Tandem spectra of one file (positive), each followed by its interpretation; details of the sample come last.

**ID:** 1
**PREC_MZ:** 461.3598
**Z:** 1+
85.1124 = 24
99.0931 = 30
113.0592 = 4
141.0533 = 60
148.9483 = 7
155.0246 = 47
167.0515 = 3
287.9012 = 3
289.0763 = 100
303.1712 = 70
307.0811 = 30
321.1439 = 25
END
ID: Ion formula probably C29H49O4+. This ion alone may not settle the call. Much of the strong signal is not assigned to this ion. Retention 2520 s.

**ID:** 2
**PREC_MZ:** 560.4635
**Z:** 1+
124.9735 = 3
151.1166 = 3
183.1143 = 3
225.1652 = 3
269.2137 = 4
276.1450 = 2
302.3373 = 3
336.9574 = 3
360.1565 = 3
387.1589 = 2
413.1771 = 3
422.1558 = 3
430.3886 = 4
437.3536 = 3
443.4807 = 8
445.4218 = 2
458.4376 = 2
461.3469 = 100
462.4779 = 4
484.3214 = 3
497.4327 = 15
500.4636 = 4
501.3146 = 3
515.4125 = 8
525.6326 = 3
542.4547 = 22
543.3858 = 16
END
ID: Ion formula probably C35H62NO4+. Estimated probability 0.67. Retention 2539 s.
Fragment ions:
- 542.4547: C35H60NO3+ (loss of H2O)
- 497.4327: C34H57O2+ (loss of CH5NO2)
- 461.3469: C28H47NO4+•
- 430.3886: C25H52NO4+

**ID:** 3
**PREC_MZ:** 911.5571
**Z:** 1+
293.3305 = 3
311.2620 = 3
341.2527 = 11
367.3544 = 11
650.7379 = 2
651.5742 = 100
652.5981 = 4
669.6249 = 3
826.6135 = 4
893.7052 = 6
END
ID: Composition C49H84O13P+; not identified further. This scan alone may not settle the call. Retention 2532 s.

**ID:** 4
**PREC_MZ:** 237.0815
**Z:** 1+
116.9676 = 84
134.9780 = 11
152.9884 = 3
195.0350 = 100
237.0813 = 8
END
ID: Likely calcium adduct ion: CaC8H21O3S+. Estimated probability 0.93. Retention 2572 s.

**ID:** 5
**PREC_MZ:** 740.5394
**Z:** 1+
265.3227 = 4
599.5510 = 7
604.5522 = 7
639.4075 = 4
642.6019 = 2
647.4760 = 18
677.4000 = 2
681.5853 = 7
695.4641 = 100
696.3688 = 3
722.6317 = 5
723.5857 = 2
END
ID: Ion formula probably C38H79NO10P+. This ion alone may not settle the call. Much of the strong signal is not assigned to this ion. Retention 2541 s.

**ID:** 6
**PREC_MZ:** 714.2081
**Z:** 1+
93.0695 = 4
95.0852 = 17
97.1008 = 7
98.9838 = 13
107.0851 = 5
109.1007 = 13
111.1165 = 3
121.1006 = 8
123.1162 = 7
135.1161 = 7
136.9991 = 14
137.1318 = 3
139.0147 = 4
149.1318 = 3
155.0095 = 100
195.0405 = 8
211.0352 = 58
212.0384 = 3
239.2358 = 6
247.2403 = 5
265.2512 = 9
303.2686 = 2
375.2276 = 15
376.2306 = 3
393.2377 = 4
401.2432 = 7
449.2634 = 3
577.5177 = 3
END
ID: Fragments with one fitting formula: 135.1161 C10H15+, 123.1162 C9H15+, 121.1006 C9H13+, 109.1007 C8H13+, 97.1008 C7H13+, 95.0852 C7H11+. Retention 2512 s.

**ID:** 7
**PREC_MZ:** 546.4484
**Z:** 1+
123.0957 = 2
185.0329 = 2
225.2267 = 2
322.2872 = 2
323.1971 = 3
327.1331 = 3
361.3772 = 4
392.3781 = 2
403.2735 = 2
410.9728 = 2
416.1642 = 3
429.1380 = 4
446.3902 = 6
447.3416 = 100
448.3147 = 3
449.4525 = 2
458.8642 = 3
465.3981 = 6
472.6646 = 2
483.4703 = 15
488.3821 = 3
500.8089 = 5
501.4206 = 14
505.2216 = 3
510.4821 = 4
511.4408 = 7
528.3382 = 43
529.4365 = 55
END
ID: Ion formula probably C34H60NO4+. Much of the strong signal is not assigned to this ion. Retention 2558 s.

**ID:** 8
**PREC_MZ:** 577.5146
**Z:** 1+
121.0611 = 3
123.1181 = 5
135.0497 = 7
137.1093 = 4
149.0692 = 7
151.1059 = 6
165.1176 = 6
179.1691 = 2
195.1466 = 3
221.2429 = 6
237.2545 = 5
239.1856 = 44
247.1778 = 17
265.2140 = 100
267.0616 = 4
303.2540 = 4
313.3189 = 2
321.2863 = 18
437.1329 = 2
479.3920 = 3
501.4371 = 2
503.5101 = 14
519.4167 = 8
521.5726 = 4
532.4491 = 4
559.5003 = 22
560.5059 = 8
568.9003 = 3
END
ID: Ion formula probably C37H69O4+. Retention 2581 s.

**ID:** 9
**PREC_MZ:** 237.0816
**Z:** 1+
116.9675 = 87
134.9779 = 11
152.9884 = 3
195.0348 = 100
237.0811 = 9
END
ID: Likely calcium adduct ion: CaC8H21O3S+. Estimated probability 0.93. Retention 2504 s.

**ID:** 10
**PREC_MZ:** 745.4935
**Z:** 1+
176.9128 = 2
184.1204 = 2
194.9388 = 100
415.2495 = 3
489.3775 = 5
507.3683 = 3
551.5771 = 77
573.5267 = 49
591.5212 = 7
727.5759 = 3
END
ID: Ion formula probably C38H75NaO10P+. This scan alone may not settle the call. Retention 2551 s.

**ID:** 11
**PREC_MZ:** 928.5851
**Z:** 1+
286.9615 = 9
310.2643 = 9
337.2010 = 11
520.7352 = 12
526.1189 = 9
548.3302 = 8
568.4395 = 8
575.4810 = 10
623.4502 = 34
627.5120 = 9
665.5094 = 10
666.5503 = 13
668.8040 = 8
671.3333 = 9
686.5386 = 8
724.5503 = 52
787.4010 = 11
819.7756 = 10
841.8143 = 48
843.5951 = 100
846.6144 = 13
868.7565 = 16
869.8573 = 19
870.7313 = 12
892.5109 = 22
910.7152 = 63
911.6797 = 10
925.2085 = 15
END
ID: Ion formula probably C49H87NO13P+. Retention 2523 s.

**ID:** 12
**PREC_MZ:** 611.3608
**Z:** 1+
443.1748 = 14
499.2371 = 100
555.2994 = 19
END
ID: Ion formula probably C40H52O3P+. Estimated probability 0.66. Retention 2571 s.
Structure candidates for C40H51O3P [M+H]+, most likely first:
- CC(C)(C)c1ccc(OP(Oc2ccc(-c3ccccc3)cc2)Oc2ccc(C(C)(C)C)cc2C(C)(C)C)c(C(C)(C)C)c1 (in silico): 10%
- other: 90%
Fragment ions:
- 555.2994: C36H44O3P+ (loss of C4H8)
- 499.2371: C32H36O3P+
- 443.1748: C28H28O3P+

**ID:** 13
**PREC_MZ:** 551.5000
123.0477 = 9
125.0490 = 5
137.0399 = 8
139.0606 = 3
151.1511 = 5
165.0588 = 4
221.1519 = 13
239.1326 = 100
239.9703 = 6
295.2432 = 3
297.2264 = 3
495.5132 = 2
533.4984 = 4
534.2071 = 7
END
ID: Composition C35H67O4+; not identified further. This scan alone may not settle the call. Retention 2539 s.

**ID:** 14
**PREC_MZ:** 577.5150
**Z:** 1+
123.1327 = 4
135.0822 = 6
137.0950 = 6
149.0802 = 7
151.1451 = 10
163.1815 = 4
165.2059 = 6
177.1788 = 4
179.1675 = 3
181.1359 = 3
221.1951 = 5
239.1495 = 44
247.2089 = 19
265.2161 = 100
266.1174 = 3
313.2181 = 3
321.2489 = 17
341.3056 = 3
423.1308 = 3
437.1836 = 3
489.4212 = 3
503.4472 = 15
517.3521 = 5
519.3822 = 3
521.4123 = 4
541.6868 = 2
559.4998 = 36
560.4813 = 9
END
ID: Ion formula probably C37H69O4+. Retention 2516 s.

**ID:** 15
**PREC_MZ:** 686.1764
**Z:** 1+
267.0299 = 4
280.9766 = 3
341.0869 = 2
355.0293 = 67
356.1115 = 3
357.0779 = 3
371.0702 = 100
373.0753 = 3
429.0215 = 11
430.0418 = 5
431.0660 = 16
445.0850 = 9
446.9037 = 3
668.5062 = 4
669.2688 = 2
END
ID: Likely siloxane background ion. This scan alone may not settle the call. Estimated probability 0.93. Retention 2510 s.

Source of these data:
Organism: Mus musculus
Mass spectrometer: LTQ Orbitrap Velos
Preparation in this study: MPLEx chloroform/methanol extraction of homogenized lung; lipid (organic) phase analyzed by LC-MS/MS on LTQ Orbitrap Velos, positive mode.
Run details: time: 7 days; material: lung; method: lipidomics LC-MS/MS positive mode, LTQ Orbitrap Velos
Data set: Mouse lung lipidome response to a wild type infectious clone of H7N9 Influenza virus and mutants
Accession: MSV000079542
